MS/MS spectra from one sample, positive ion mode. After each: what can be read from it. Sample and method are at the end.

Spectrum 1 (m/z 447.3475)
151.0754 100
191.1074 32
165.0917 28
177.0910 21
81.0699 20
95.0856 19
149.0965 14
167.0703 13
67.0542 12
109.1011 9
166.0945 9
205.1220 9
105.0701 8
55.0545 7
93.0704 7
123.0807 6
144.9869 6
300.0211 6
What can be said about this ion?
[M+H]+ of C28H46O4; a weak lead is 13'-Carboxy-gamma-tocopherol, Cc1c(O)cc2c(c1C)OC(C)(CCCC(C)CCCC(C)CCCC(C)C(=O)O)CC2 or something close to it. Class: Prenol lipids. (p = 0.54). Retention time: 8.5 min.
Structure candidates for C28H46O4 [M+H]+, most likely first: 0.54 13'-Carboxy-gamma-tocopherol, Cc1c(O)cc2c(c1C)OC(C)(CCCC(C)CCCC(C)CCCC(C)C(=O)O)CC2 | 0.07 CC1=C(C)C(=O)C(CCC(C)CCCC(C)CCCC(C)CCCC(C)C(=O)O)=CC1=O | 0.03 COc1cc(C)c2c(c1)CCC(C)(CCCC(C)CCCC(C)CCCC(C)C(=O)O)O2 | 0.36 not listed
Assigned peaks: m/z 191.1074 C12H15O2+ | m/z 177.0910 C11H13O2+ | m/z 167.0703 C9H11O3+ | m/z 165.0917 C10H13O2+ | m/z 151.0754 C9H11O2+ | m/z 149.0965 C10H13O+ | m/z 123.0807 C8H11O+ | m/z 109.1011 C8H13+ | m/z 105.0701 C8H9+ | m/z 95.0856 C7H11+ | m/z 93.0704 C7H9+ | m/z 81.0699 C6H9+ | m/z 67.0542 C5H7+ | m/z 55.0545 C4H7+

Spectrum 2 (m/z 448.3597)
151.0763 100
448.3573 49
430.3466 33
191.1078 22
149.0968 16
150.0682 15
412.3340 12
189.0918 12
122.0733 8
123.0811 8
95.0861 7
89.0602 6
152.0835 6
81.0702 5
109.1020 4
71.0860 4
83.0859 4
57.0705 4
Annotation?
By mass alone: 95.0861 C7H11+, 89.0602 C4H9O2+, 81.0702 C6H9+. Tentative formulas, best first: C24H51NO4P+, score 0.14. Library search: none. Retention time: 8.3 min.

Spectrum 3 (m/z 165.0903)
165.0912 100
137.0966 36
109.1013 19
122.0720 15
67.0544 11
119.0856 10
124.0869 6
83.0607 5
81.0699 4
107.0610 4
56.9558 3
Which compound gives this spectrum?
By mass alone: 124.0869 C6H10N3+, 119.0856 C9H11+, 109.1013 C8H13+, 107.0610 C6H7N2+, 81.0699 C6H9+, 67.0544 C5H7+. No formula scored well. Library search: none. Retention time: 8.7 min.

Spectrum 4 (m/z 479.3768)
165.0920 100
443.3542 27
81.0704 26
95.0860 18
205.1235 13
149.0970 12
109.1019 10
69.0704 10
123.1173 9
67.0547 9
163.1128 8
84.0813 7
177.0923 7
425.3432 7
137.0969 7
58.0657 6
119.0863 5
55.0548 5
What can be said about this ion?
[M+H]+ of C29H50O5; a weak lead is Cc1c(C)c2c(c(C)c1O)CCC(C)(CCCC(C)CCCC(C)(O)CCC(O)C(C)(C)O)O2 or something close to it. Class: Prenol lipids. (p = 0.51). Retention time: 8.1 min.
Structure candidates for C29H50O5 [M+H]+, most likely first: 0.12 Cc1c(C)c2c(c(C)c1O)CCC(C)(CCCC(C)CCCC(C)(O)CCC(O)C(C)(C)O)O2 | 0.06 CCC(O)C(O)CCC(C)(O)CCCC(C)CCCC1(C)CCc2c(C)c(O)c(C)c(C)c2O1 | 0.04 Cc1c(C)c2c(c(C)c1O)CCC(C)(CCCC(CO)CCCC(CO)CCCC(C)CO)O2 | 0.78 not listed
Assigned peaks: m/z 443.3542 C29H47O3+ (loss of 2 H2O) | m/z 425.3432 C29H45O2+ (loss of 3 H2O) | m/z 205.1235 C13H17O2+ | m/z 177.0923 C11H13O2+ | m/z 165.0920 C10H13O2+ | m/z 163.1128 C11H15O+ | m/z 149.0970 C10H13O+ | m/z 137.0969 C9H13O+ | m/z 123.1173 C9H15+ | m/z 119.0863 C9H11+ | m/z 109.1019 C8H13+ | m/z 95.0860 C7H11+ | m/z 81.0704 C6H9+ | m/z 69.0704 C5H9+ | m/z 67.0547 C5H7+ | m/z 55.0548 C4H7+

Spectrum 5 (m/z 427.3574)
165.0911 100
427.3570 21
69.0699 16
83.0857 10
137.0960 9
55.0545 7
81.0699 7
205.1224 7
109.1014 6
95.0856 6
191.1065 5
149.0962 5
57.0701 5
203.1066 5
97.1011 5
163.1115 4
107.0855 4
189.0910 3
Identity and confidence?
Ion C29H47O2+, likely [M+H]+ of C29H46O2; structure open. (p = 0.85). Retention time: 9.0 min.
Structure candidates for C29H46O2 [M+H]+, most likely first: 0.49 CC(C)=CCCC(C)=CCCC(C)CCCC1(C)CCc2c(C)c(O)c(C)c(C)c2O1 | 0.51 not listed
Assigned peaks: m/z 427.3570 precursor | m/z 205.1224 C13H17O2+ | m/z 165.0911 C10H13O2+ | m/z 149.0962 C10H13O+ | m/z 137.0960 C9H13O+ | m/z 109.1014 C8H13+ | m/z 97.1011 C7H13+ | m/z 95.0856 C7H11+ | m/z 83.0857 C6H11+ | m/z 81.0699 C6H9+ | m/z 69.0699 C5H9+ | m/z 57.0701 C4H9+ | m/z 55.0545 C4H7+

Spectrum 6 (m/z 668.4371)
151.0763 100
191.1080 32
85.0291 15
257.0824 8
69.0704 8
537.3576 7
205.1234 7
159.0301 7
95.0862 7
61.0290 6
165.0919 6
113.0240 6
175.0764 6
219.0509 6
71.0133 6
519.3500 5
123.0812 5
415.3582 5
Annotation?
Tentative composition C36H62NO10+. This scan alone may not settle the call. (p = 0.73). Retention time: 8.4 min.
Assigned peaks: m/z 537.3576 C34H49O5+ | m/z 519.3500 C34H47O4+ | m/z 415.3582 C28H47O2+ | m/z 257.0824 C15H13O4+ | m/z 219.0509 C8H11O7+ | m/z 205.1234 C13H17O2+ | m/z 191.1080 C12H15O2+ | m/z 175.0764 C11H11O2+ | m/z 165.0919 C10H13O2+ | m/z 159.0301 C6H7O5+ | m/z 151.0763 C9H11O2+ | m/z 123.0812 C8H11O+ | m/z 113.0240 C5H5O3+ | m/z 95.0862 C7H11+ | m/z 85.0291 C4H5O2+ | m/z 71.0133 C3H3O2+ | m/z 69.0704 C5H9+ | m/z 61.0290 C2H5O2+

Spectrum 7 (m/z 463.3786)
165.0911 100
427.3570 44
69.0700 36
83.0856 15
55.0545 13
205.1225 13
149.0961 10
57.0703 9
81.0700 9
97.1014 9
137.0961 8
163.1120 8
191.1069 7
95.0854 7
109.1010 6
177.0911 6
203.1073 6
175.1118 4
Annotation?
[M+H]+ of C29H50O4; a weak lead is Cc1c(C)c2c(c(C)c1O)CCC(C)(CCCC(C)CCCC(C)(O)CCCC(C)(C)O)O2 or something close to it. Class: Prenol lipids. (p = 0.51). Retention time: 8.9 min.
Structure candidates for C29H50O4 [M+H]+, most likely first: 0.15 Cc1c(C)c2c(c(C)c1O)CCC(C)(CCCC(C)CCCC(C)(O)CCCC(C)(C)O)O2 | 0.05 Cc1c(C)c2c(c(C)c1O)CCC(C)(CCCC(C)CC(O)CC(C)CCCC(C)(C)O)O2 | 0.80 not listed
Assigned peaks: m/z 427.3570 C29H47O2+ (loss of 2 H2O) | m/z 205.1225 C13H17O2+ | m/z 203.1073 C13H15O2+ | m/z 191.1069 C12H15O2+ | m/z 177.0911 C11H13O2+ | m/z 175.1118 C12H15O+ | m/z 165.0911 C10H13O2+ | m/z 163.1120 C11H15O+ | m/z 149.0961 C10H13O+ | m/z 137.0961 C9H13O+ | m/z 109.1010 C8H13+ | m/z 97.1014 C7H13+ | m/z 95.0854 C7H11+ | m/z 83.0856 C6H11+ | m/z 81.0700 C6H9+ | m/z 69.0700 C5H9+ | m/z 57.0703 C4H9+ | m/z 55.0545 C4H7+

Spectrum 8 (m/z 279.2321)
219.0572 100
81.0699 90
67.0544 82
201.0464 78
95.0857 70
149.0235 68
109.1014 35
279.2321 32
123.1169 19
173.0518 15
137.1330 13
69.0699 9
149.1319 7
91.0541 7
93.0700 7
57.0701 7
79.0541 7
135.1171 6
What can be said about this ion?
The ion is C18H31O2+. Class: Fatty Acyls. (p = 0.99). Retention time: 8.5 min.
Assigned peaks: m/z 279.2321 precursor | m/z 137.1330 C10H17+ | m/z 135.1171 C10H15+ | m/z 123.1169 C9H15+ | m/z 109.1014 C8H13+ | m/z 95.0857 C7H11+ | m/z 93.0700 C7H9+ | m/z 91.0541 C7H7+ | m/z 81.0699 C6H9+ | m/z 79.0541 C6H7+ | m/z 69.0699 C5H9+ | m/z 67.0544 C5H7+ | m/z 57.0701 C4H9+

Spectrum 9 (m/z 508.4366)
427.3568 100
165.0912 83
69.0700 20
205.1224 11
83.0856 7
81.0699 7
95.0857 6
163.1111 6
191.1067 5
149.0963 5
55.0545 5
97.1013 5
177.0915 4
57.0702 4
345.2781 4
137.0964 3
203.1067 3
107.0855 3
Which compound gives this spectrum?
Ion C31H58NO4+, likely [M+NH4]+ of C31H54O4; structure open. Class: Prenol lipids. (p = 0.88). Retention time: 8.9 min.
Assigned peaks: m/z 205.1224 C13H17O2+ | m/z 191.1067 C12H15O2+ | m/z 177.0915 C11H13O2+ | m/z 165.0912 C10H13O2+ | m/z 149.0963 C10H13O+ | m/z 97.1013 C7H13+ | m/z 95.0857 C7H11+ | m/z 83.0856 C6H11+ | m/z 81.0699 C6H9+ | m/z 69.0700 C5H9+ | m/z 57.0702 C4H9+ | m/z 55.0545 C4H7+

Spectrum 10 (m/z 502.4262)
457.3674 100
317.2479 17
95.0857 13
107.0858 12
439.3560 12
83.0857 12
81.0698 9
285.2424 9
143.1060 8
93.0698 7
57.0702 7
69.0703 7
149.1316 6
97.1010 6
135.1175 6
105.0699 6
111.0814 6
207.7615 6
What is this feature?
The ion is C32H56NO3+. Retention time: 8.9 min.

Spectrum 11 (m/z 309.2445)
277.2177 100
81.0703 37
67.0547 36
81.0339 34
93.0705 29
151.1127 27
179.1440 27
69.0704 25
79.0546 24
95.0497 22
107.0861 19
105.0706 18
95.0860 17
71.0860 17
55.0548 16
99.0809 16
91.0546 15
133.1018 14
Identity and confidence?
A weak lead: FA 18:3;O methyl ester, C19H32O3, [M+H]+. (p = 0.63). Retention time: 8.4 min.
Assigned peaks: m/z 277.2177 C18H29O2+ (loss of CH4O) | m/z 179.1440 C12H19O+ | m/z 151.1127 C10H15O+ | m/z 133.1018 C10H13+ | m/z 107.0861 C8H11+ | m/z 105.0706 C8H9+ | m/z 99.0809 C6H11O+ | m/z 95.0860 C7H11+ | m/z 95.0497 C6H7O+ | m/z 93.0705 C7H9+ | m/z 91.0546 C7H7+ | m/z 81.0703 C6H9+ | m/z 81.0339 C5H5O+ | m/z 79.0546 C6H7+ | m/z 71.0860 C5H11+ | m/z 69.0704 C5H9+ | m/z 67.0547 C5H7+ | m/z 55.0548 C4H7+

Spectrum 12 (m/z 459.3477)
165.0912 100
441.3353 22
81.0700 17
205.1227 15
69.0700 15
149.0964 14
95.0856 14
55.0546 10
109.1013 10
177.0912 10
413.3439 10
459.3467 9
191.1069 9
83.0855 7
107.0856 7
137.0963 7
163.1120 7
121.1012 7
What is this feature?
Ion C29H47O4+, likely [M+H]+ of C29H46O4; structure open. Class: Prenol lipids. (p = 0.73). Retention time: 8.6 min.
Structure candidates for C29H46O4 [M+H]+, most likely first: 0.14 CC(=CCCC(C)CCCC(C)CCCC1(C)CCc2c(C)c(O)c(C)c(C)c2O1)C(=O)O (in silico) | 0.10 Cc1c(C)c2c(c(C=O)c1O)CCC(C)(C(=O)CCC(C)CCCC(C)CCCC(C)C)O2 | 0.76 not listed
Assigned peaks: m/z 459.3467 precursor | m/z 413.3439 C28H45O2+ (loss of CH2O2) | m/z 205.1227 C13H17O2+ | m/z 191.1069 C12H15O2+ | m/z 177.0912 C11H13O2+ | m/z 165.0912 C10H13O2+ | m/z 163.1120 C11H15O+ | m/z 149.0964 C10H13O+ | m/z 137.0963 C9H13O+ | m/z 121.1012 C9H13+ | m/z 109.1013 C8H13+ | m/z 107.0856 C8H11+ | m/z 95.0856 C7H11+ | m/z 83.0855 C6H11+ | m/z 81.0700 C6H9+ | m/z 69.0700 C5H9+ | m/z 55.0546 C4H7+

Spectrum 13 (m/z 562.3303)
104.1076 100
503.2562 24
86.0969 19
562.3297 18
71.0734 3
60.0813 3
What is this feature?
A weak lead: LPC 18:0, C26H54NO7P, [M+K]+. (p = 0.56). Retention time: 8.3 min.
Assigned peaks: m/z 562.3297 precursor | m/z 503.2562 C23H45KO7P+ (loss of C3H9N) | m/z 104.1076 C5H14NO+ | m/z 86.0969 C5H12N+

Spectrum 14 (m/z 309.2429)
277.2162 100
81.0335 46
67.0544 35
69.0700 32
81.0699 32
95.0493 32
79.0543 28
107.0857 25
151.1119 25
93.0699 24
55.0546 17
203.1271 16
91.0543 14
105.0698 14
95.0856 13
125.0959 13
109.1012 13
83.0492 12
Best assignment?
A weak lead: FA 18:3;O methyl ester, C19H32O3, [M+H]+. (p = 0.62). Retention time: 8.4 min.
Assigned peaks: m/z 277.2162 C18H29O2+ (loss of CH4O) | m/z 151.1119 C10H15O+ | m/z 125.0959 C8H13O+ | m/z 109.1012 C8H13+ | m/z 107.0857 C8H11+ | m/z 105.0698 C8H9+ | m/z 95.0856 C7H11+ | m/z 95.0493 C6H7O+ | m/z 93.0699 C7H9+ | m/z 91.0543 C7H7+ | m/z 83.0492 C5H7O+ | m/z 81.0699 C6H9+ | m/z 81.0335 C5H5O+ | m/z 79.0543 C6H7+ | m/z 69.0700 C5H9+ | m/z 67.0544 C5H7+ | m/z 55.0546 C4H7+

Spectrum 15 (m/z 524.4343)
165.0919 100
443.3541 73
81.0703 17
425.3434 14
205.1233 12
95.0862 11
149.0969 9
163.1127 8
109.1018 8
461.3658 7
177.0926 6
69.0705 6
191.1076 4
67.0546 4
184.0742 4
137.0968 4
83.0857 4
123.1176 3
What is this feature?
Ion C31H58NO5+, likely [M+NH4]+ of C31H54O5; structure open. Class: Prenol lipids. (p = 0.88). Retention time: 8.1 min.
Assigned peaks: m/z 461.3658 C29H49O4+ (loss of C2H9NO) | m/z 443.3541 C29H47O3+ (loss of C2H11NO2) | m/z 425.3434 C29H45O2+ (loss of C2H13NO3) | m/z 205.1233 C13H17O2+ | m/z 191.1076 C12H15O2+ | m/z 177.0926 C11H13O2+ | m/z 165.0919 C10H13O2+ | m/z 163.1127 C11H15O+ | m/z 149.0969 C10H13O+ | m/z 109.1018 C8H13+ | m/z 95.0862 C7H11+ | m/z 81.0703 C6H9+ | m/z 69.0705 C5H9+ | m/z 67.0546 C5H7+

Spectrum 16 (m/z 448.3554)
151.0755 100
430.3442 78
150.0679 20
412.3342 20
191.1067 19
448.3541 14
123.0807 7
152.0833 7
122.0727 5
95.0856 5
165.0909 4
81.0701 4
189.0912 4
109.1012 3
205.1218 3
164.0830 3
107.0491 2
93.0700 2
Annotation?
Tentative composition C28H47O4+. What was isolated is the M+1 isotope of that ion. (p = 0.71). Retention time: 8.5 min.

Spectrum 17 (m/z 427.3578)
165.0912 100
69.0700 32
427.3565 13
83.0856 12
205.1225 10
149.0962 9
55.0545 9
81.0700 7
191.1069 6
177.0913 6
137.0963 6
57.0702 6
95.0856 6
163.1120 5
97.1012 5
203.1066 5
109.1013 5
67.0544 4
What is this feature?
Ion C29H47O2+, likely [M+H]+ of C29H46O2; structure open. (p = 0.85). Retention time: 8.8 min.
Structure candidates for C29H46O2 [M+H]+, most likely first: 0.49 CC(C)=CCCC(C)=CCCC(C)CCCC1(C)CCc2c(C)c(O)c(C)c(C)c2O1 | 0.51 not listed
Assigned peaks: m/z 427.3565 precursor | m/z 205.1225 C13H17O2+ | m/z 203.1066 C13H15O2+ | m/z 191.1069 C12H15O2+ | m/z 177.0913 C11H13O2+ | m/z 165.0912 C10H13O2+ | m/z 163.1120 C11H15O+ | m/z 149.0962 C10H13O+ | m/z 137.0963 C9H13O+ | m/z 109.1013 C8H13+ | m/z 97.1012 C7H13+ | m/z 95.0856 C7H11+ | m/z 83.0856 C6H11+ | m/z 81.0700 C6H9+ | m/z 69.0700 C5H9+ | m/z 57.0702 C4H9+ | m/z 55.0545 C4H7+

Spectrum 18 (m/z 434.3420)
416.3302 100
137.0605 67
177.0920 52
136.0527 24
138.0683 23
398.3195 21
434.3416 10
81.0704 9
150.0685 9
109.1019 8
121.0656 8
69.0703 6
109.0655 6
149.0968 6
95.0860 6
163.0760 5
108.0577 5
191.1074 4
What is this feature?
Losses from the precursor: H2O to 416.3302, 2 H2O to 398.3195. Tentative formulas, best first: C25H44N3O3+, score 0.70. If right, neutral C25H43N3O3, [M+H]+. If C25H44N3O3+: assigned ions: 416.3302 C25H42N3O2+, 398.3195 C25H40N3O+, 191.1074 C12H15O2+, 177.0920 C11H13O2+, 163.0760 C10H11O2+, 149.0968 C10H13O+, 137.0605 C8H9O2+, 121.0656 C8H9O+, 109.1019 C8H13+, 109.0655 C7H9O+, 95.0860 C7H11+, 81.0704 C6H9+, 69.0703 C5H9+. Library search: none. Retention time: 8.2 min.

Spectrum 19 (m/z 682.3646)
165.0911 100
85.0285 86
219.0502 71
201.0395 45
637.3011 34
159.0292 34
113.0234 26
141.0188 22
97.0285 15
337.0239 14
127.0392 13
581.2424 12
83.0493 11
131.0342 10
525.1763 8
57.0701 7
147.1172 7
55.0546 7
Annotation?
By mass alone: 147.1172 C11H15+, 113.0234 C5H5O3+, 85.0285 C4H5O2+, 57.0701 C4H9+, 55.0546 C4H7+. Tentative formulas, best first: C38H52NO10+, score 0.17. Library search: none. Retention time: 8.7 min.

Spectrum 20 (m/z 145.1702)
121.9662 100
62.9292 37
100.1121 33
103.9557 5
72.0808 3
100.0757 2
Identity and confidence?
Ion C8H21N2+, likely [M+H]+ of C8H20N2; structure open. Much of the strong signal is not assigned to this ion. Retention time: 8.9 min.

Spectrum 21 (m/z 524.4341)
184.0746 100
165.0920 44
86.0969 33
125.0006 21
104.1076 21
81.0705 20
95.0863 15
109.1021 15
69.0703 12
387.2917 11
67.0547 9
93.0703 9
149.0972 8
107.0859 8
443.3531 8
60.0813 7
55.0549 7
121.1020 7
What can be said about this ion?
By mass alone: 149.0972 C10H13O+, 121.1020 C9H13+, 109.1021 C8H13+, 107.0859 C8H11+, 104.1076 C5H14NO+, 95.0863 C7H11+, 93.0703 C7H9+, 86.0969 C5H12N+, 81.0705 C6H9+, 69.0703 C5H9+, 67.0547 C5H7+, 60.0813 C3H10N+, 55.0549 C4H7+. No formula scored well. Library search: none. Retention time: 8.3 min.

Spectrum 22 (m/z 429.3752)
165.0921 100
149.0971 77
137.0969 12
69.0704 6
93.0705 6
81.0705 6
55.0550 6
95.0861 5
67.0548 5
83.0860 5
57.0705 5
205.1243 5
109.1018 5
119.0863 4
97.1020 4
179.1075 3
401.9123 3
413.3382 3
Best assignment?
Ion C29H49O2+, likely [M+H]+ of C29H48O2; structure open. Class: Prenol lipids. (p = 0.74). Retention time: 8.3 min.
Structure candidates for C29H48O2 [M+H]+, most likely first: 0.29 Cc1c(C)c2c(c(C)c1O)CCC(C)(C=CCC(C)CCCC(C)CCCC(C)C)O2 | 0.03 CCCCCCCCCCCCCC=CCC1(C)CCc2c(C)c(O)c(C)c(C)c2O1 | 0.03 C=C(C)C(CCC(C)CCCC(C)C)CCC1(C)CCc2c(C)c(O)c(C)c(C)c2O1 | 0.65 not listed
Assigned peaks: m/z 205.1243 C13H17O2+ | m/z 165.0921 C10H13O2+ | m/z 149.0971 C10H13O+ | m/z 137.0969 C9H13O+ | m/z 109.1018 C8H13+ | m/z 95.0861 C7H11+ | m/z 93.0705 C7H9+ | m/z 83.0860 C6H11+ | m/z 81.0705 C6H9+ | m/z 69.0704 C5H9+ | m/z 67.0548 C5H7+ | m/z 57.0705 C4H9+ | m/z 55.0550 C4H7+

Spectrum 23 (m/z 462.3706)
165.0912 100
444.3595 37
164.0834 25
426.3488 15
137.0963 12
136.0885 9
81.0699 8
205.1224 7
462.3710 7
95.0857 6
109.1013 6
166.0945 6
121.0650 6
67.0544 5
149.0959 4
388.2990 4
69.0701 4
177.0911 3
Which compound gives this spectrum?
Tentative composition C29H49O4+. What was isolated is the M+1 isotope of that ion. (p = 0.50). Retention time: 8.8 min.

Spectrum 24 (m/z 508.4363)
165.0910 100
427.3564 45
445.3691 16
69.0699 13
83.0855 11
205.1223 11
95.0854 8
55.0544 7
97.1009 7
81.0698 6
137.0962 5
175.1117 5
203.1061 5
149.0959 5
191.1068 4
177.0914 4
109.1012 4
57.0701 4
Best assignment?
Ion C31H58NO4+, likely [M+NH4]+ of C31H54O4; structure open. Class: Prenol lipids. (p = 0.88). Retention time: 9.0 min.
Assigned peaks: m/z 445.3691 C29H49O3+ (loss of C2H9NO) | m/z 205.1223 C13H17O2+ | m/z 191.1068 C12H15O2+ | m/z 165.0910 C10H13O2+ | m/z 137.0962 C9H13O+ | m/z 97.1009 C7H13+ | m/z 95.0854 C7H11+ | m/z 83.0855 C6H11+ | m/z 81.0698 C6H9+ | m/z 69.0699 C5H9+ | m/z 55.0544 C4H7+

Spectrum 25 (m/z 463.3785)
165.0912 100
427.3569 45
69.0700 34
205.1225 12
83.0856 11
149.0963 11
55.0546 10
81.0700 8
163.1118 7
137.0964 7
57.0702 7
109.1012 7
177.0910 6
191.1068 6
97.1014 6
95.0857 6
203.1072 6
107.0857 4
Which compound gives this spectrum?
[M+H]+ of C29H50O4; a weak lead is Cc1c(C)c2c(c(C)c1O)CCC(C)(CCCC(C)CCCC(C)(O)CCCC(C)(C)O)O2 or something close to it. Class: Prenol lipids. (p = 0.51). Retention time: 8.8 min.
Structure candidates for C29H50O4 [M+H]+, most likely first: 0.15 Cc1c(C)c2c(c(C)c1O)CCC(C)(CCCC(C)CCCC(C)(O)CCCC(C)(C)O)O2 | 0.05 Cc1c(C)c2c(c(C)c1O)CCC(C)(CCCC(C)CC(O)CC(C)CCCC(C)(C)O)O2 | 0.80 not listed
Assigned peaks: m/z 427.3569 C29H47O2+ (loss of 2 H2O) | m/z 205.1225 C13H17O2+ | m/z 203.1072 C13H15O2+ | m/z 191.1068 C12H15O2+ | m/z 177.0910 C11H13O2+ | m/z 165.0912 C10H13O2+ | m/z 163.1118 C11H15O+ | m/z 149.0963 C10H13O+ | m/z 137.0964 C9H13O+ | m/z 109.1012 C8H13+ | m/z 107.0857 C8H11+ | m/z 97.1014 C7H13+ | m/z 95.0857 C7H11+ | m/z 83.0856 C6H11+ | m/z 81.0700 C6H9+ | m/z 69.0700 C5H9+ | m/z 57.0702 C4H9+ | m/z 55.0546 C4H7+

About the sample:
Source: Mus musculus
Mass spectrometer: Q Exactive
Dataset: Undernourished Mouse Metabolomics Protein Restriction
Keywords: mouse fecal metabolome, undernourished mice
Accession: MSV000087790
